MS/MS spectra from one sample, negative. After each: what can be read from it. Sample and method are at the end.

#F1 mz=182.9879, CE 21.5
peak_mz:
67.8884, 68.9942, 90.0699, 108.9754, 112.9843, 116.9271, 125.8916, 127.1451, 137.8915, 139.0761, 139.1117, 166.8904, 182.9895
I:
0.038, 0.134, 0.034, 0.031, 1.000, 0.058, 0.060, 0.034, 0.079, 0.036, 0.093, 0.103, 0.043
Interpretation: Likely inorganic or metal-containing ion. Retention 1316 s.

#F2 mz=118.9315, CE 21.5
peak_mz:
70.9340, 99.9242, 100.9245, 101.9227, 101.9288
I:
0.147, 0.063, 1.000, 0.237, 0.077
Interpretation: Likely inorganic or metal-containing ion. The spectrum may be mixed. Retention 1315 s.

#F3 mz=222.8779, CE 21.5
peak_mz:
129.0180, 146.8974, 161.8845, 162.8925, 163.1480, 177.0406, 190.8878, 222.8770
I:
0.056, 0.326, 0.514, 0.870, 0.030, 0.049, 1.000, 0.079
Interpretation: Likely inorganic or metal-containing ion. Retention 1315 s.

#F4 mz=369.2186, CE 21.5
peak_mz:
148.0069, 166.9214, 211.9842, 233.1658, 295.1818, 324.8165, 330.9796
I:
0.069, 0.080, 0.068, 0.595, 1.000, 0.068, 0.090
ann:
-, -, -, C14H21N2O-, C19H23N2O- (loss of C3H6O2), -, -
Interpretation: Tentative composition C22H29N2O3-. Retention 1315 s.

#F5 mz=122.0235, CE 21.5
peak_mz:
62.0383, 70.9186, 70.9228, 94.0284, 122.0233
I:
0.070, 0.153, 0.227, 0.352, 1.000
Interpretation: Likely inorganic or metal-containing ion. A better scan would help confirm this. Retention 1316 s.

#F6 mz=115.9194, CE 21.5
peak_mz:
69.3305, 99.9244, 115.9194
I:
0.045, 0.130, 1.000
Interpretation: Likely inorganic or metal-containing ion. A better scan would help confirm this. Retention 1315 s.

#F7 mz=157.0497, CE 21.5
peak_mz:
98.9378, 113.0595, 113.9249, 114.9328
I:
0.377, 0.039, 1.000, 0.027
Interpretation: Likely inorganic or metal-containing ion. The spectrum may be mixed. Retention 1315 s.

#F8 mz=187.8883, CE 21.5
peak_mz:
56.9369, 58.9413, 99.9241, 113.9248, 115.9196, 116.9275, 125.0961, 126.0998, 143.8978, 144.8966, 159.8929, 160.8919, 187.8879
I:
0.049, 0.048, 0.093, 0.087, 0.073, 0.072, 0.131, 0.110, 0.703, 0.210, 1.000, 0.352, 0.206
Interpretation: Likely inorganic or metal-containing ion. Retention 1316 s.

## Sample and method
Sample origin: Solanum lycopersicum
Acquired on: Thermo Q Exactive Plus Orbitrap
Preparation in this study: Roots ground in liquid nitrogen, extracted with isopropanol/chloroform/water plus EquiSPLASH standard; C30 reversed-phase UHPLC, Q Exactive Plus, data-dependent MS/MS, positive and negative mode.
This injection: extract: isopropanol/chloroform/methanol lipid extraction; strain: Moneymaker; treatment: control (no waterlogging); method: C30 reversed phase, negative mode; material: roots
Study: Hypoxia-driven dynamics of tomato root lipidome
